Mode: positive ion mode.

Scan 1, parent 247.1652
55.9563, 6;
58.9334, 7;
84.9598, 32;
93.0699, 36 C7H9+;
103.0955, 8;
123.0802, 29 C8H11O+;
124.0872, 29;
141.0911, 62 C8H13O2+;
202.1069, 100 C9H16NO4+;
224.9274, 47;
237.9075, 10
Annotation: Likely formula C11H22N2O4 ([M+H]+, ion C11H23N2O4+). Class: Carboxylic acids and derivatives. A better scan would help confirm this. tR 0.6 min.

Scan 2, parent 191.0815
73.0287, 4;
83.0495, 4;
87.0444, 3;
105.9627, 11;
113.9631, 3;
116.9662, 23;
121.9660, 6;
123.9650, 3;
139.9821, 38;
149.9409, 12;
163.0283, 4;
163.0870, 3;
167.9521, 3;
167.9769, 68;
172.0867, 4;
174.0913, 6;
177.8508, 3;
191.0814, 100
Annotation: Likely inorganic or metal-containing ion. tR 0.6 min.

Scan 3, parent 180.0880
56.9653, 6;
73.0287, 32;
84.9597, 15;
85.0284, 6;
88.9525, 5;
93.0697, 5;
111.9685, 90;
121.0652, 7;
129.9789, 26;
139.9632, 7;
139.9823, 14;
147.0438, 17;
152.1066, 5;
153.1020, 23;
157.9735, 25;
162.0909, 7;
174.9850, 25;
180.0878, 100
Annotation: Tentative composition C6H14NO5+. Much of the strong signal is not assigned to this ion. tR 0.6 min.

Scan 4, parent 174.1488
69.0338, 13 C4H5O+;
74.0603, 59 C3H8NO+;
83.0493, 9 C5H7O+;
85.0284, 5 C4H5O2+;
87.0441, 4 C4H7O2+;
92.9002, 5;
99.0441, 4;
100.0756, 5 C5H10NO+;
111.0440, 4;
118.0862, 9 C5H12NO2+;
122.0193, 6;
123.1168, 8;
133.9269, 5;
147.0654, 5;
150.0147, 8;
151.9376, 14;
156.1021, 4;
174.1489, 100 precursor
Annotation: [M+H]+ of C9H19NO2; probably CC1(C)CC(O)CC(C)(C)N1O or a near isomer. tR 0.6 min.
Structure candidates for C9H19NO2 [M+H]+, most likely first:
  CC1(C)CC(O)CC(C)(C)N1O, p=42%
  1-methoxy-2,2,5,5-tetramethylpyrrolidin-3-ol, CON1C(C)(C)CC(O)C1(C)C, p=5%
  3,3,7,7-tetramethyloxazepan-5-ol, CC1(C)CC(O)CC(C)(C)ON1, p=3%
  other, p=50%

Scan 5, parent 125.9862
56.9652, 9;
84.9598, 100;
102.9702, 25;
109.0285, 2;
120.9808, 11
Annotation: Likely calcium adduct ion: CaC3H4NO2+. tR 0.6 min.

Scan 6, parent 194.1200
58.0655, 17 C3H8N+;
89.0597, 6;
107.0492, 2 C7H7O+;
133.0862, 2;
135.0440, 49 C8H7O2+;
141.9701, 2;
142.9782, 3;
148.1119, 3 C10H14N+;
170.9729, 6;
176.1067, 7 C11H14NO+;
194.1176, 100 precursor
Annotation: Likely formula C11H15NO2 ([M+H]+, ion C11H16NO2+). tR 0.6 min.
Structure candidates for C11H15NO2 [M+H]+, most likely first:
  Butyl 4-aminobenzoate, CCCCOC(=O)c1ccc(N)cc1, p=20%
  pentyl pyridine-4-carboxylate, CCCCCOC(=O)c1ccncc1, p=4%
  other, p=76%

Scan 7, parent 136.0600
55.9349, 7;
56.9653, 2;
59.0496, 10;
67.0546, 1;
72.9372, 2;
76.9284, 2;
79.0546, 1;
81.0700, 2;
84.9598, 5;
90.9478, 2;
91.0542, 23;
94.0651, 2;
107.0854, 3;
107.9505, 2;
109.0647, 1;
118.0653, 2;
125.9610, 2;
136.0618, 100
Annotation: Ion formula C4H10NO4+; adduct and structure open. May be an in-source fragment. tR 0.6 min.

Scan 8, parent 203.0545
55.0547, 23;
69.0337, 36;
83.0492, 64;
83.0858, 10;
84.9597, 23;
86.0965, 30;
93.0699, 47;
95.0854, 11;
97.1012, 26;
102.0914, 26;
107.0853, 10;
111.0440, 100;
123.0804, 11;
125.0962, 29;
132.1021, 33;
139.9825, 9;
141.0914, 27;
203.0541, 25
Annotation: By mass alone: 69.0337 C4H5O+, 55.0547 C4H7+. tR 0.6 min.

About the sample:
Source given for the study: environmental samples
Mass spectrometer: Q Exactive
Preparation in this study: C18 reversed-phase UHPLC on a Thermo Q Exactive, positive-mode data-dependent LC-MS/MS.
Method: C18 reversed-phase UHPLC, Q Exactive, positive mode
Dataset: EMP 500 Metabolomics
Repository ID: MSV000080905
